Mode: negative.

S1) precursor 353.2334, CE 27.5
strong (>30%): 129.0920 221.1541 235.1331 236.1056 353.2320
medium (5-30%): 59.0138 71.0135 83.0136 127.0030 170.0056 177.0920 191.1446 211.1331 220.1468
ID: Ion formula probably C20H33O5-.

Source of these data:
Organism listed for the study: Selaginella moellendorffii
Mass spectrometer: Q Exactive
Title: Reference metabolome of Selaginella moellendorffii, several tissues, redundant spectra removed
